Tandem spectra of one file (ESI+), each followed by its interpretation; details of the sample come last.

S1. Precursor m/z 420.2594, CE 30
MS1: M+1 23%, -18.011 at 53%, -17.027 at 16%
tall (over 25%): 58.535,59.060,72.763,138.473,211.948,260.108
Tentative composition C20H38NO8+. This scan alone may not settle the call. Some main peaks are unassigned, so the spectrum may be mixed. Elutes at 815 s.

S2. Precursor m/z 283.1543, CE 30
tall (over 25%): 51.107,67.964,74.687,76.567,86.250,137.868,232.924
Tentative composition C15H23O5+. This scan alone may not settle the call. Some main peaks are unassigned, so the spectrum may be mixed. The spectrum may be mixed. Elutes at 816 s.

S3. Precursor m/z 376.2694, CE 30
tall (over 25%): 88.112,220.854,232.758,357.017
Tentative composition C19H38NO6+. This scan alone may not settle the call. Some main peaks are unassigned, so the spectrum may be mixed. The spectrum may be mixed. Elutes at 817 s.

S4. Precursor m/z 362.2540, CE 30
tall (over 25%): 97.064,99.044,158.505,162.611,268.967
Tentative composition C18H36NO6+. This scan alone may not settle the call. (p = 0.88) The spectrum may be mixed. Elutes at 817 s.
Fragment ions: 97.064: C6H9O+; 99.044: C5H7O2+

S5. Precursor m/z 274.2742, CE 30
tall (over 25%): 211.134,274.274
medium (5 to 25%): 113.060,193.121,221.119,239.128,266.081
Tentative composition C16H36NO2+. The spectrum may be mixed. Elutes at 814 s.

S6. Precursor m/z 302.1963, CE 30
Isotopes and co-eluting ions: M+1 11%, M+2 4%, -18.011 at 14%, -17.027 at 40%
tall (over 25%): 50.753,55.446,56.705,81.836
Tentative composition C15H28NO5+. This scan alone may not settle the call. Some main peaks are unassigned, so the spectrum may be mixed. Elutes at 817 s.

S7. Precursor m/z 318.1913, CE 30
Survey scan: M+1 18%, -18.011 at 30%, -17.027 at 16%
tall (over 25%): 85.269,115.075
The ion is C15H28NO6+. This scan alone may not settle the call. (p = 0.93). Elutes at 815 s.
Fragment ions: 115.075: C6H11O2+

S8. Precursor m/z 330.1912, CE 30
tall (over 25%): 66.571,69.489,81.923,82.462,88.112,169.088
Tentative composition C16H28NO6+. This scan alone may not settle the call. Some main peaks are unassigned, so the spectrum may be mixed. The spectrum may be mixed. Elutes at 814 s.

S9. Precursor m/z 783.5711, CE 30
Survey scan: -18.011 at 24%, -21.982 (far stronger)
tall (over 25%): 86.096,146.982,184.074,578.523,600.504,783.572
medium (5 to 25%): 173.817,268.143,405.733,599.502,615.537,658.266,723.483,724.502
Probably PC 34:1, C42H82NO8P, as [M+Na]+. The selected precursor is its M+1 isotope peak. (p = 0.72). Elutes at 817 s.

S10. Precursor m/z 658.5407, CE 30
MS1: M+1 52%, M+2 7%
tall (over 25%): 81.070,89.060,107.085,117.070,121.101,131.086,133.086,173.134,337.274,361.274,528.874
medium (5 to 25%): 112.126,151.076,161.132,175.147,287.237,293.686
Tentative composition C41H72NO5+. Elutes at 818 s.
Fragment ions: 81.070: C6H9+; 107.085: C8H11+; 117.070: C9H9+; 121.101: C9H13+; 131.086: C10H11+; 151.076: C9H11O2+; 161.132: C12H17+; 175.147: C13H19+; 287.237: C20H31O+; 337.274: C21H37O3+; 361.274: C23H37O3+

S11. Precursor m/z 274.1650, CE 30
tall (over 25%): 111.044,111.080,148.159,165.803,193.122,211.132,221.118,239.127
Tentative composition C13H24NO5+. This scan alone may not settle the call. (p = 0.82) The spectrum may be mixed. Elutes at 817 s.
Fragment ions: 111.044: C6H7O2+ loss of C7H17NO3; 111.080: C7H11O+ loss of C6H13NO4; 193.122: C12H17O2+ loss of CH7NO3; 211.132: C12H19O3+ loss of CH5NO2; 221.118: C13H17O3+ loss of 2 H2O + NH3; 239.127: C13H19O4+ loss of H2O + NH3

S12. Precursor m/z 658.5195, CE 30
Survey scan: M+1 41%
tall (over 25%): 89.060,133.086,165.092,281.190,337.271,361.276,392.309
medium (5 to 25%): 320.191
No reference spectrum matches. No formula scored well. By mass alone: 133.086 C6H13O3+, 89.060 C4H9O2+. Possible markers: 133.086 (polyethylene glycol unit), 89.060 (polyethylene glycol unit). Elutes at 815 s.

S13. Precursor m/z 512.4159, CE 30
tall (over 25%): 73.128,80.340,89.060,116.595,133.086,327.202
Ion C26H58NO8+, likely [M+NH4]+ of C26H54O8; structure open. Class: Organooxygen compounds. (p = 0.96) The spectrum may be mixed. Elutes at 814 s.
Candidates for C26H54O8 [M+NH4]+, with the chance of each: 0.30 Dodecylheptaglycol, CCCCCCCCCCCCOCCOCCOCCOCCOCCOCCOCCO; 0.05 CCCCCCCCCCC(C)OCCOCCOCCOCCOCCOCCOCCO (in silico); 0.65 something else
Fragment ions: 89.060: C4H9O2+; 133.086: C6H13O3+

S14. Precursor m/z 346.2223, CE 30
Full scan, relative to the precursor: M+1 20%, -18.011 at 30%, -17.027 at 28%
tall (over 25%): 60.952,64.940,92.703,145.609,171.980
Tentative composition C17H32NO6+. This scan alone may not settle the call. Some main peaks are unassigned, so the spectrum may be mixed. Elutes at 818 s.

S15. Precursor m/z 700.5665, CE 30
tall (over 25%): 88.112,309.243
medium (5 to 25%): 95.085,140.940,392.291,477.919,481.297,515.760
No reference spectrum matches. Tentative formulas, best first: C47H74NO3+ (score 0.51, explains 55%). If C47H74NO3+: assigned ions: 309.243 C19H33O3+, 95.085 C7H11+. The spectrum may be mixed. Elutes at 816 s.

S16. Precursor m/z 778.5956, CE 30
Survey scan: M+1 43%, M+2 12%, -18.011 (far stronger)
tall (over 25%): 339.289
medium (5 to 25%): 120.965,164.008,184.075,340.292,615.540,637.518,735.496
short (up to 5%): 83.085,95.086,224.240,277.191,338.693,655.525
Tentative composition C42H85NO9P+. Elutes at 818 s.
Fragment ions: 184.075: C12H10NO+; 339.289: C21H39O3+; 655.525: C35H76O8P+ loss of C7H9NO

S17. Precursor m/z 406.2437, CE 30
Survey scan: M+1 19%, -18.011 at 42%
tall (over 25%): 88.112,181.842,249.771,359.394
Tentative composition C19H36NO8+. This scan alone may not settle the call. Some main peaks are unassigned, so the spectrum may be mixed. Elutes at 817 s.

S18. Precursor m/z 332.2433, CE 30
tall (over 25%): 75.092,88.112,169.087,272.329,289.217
Tentative composition C17H34NO5+. This scan alone may not settle the call. Some main peaks are unassigned, so the spectrum may be mixed. The spectrum may be mixed. Elutes at 816 s.

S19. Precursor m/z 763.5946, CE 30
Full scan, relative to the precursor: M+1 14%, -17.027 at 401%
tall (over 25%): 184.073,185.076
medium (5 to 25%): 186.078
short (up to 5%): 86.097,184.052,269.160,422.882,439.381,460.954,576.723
Tentative composition C41H84N2O8P+. (p = 0.68). Elutes at 817 s.
Fragment ions: 184.073: C5H15NO4P+

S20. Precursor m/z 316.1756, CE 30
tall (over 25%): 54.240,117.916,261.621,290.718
Tentative composition C15H26NO6+. Another ion of the same compound would help confirm this. Some main peaks are unassigned, so the spectrum may be mixed. The spectrum may be mixed. Elutes at 817 s.

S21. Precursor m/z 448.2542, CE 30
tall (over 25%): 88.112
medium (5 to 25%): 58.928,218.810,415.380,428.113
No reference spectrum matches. No formula scored well. By mass alone: 88.112 C5H14N+. The spectrum may be mixed. Elutes at 814 s.

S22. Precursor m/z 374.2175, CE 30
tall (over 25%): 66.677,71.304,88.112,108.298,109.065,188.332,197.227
Tentative composition C18H32NO7+. This scan alone may not settle the call. Some main peaks are unassigned, so the spectrum may be mixed. The spectrum may be mixed. Elutes at 815 s.

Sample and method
Source: Caenorhabditis elegans
Acquired on: Thermo Orbitrap ID-X Tribrid
Study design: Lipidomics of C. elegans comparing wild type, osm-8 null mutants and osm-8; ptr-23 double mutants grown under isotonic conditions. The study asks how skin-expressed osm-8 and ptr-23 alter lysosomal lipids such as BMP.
Method: positive mode lipidomics, C18
Time: day 1 adult
Material: whole worms (day 1 adults)
Medium: NGM plates with OP50, 51 mM NaCl
Genotype: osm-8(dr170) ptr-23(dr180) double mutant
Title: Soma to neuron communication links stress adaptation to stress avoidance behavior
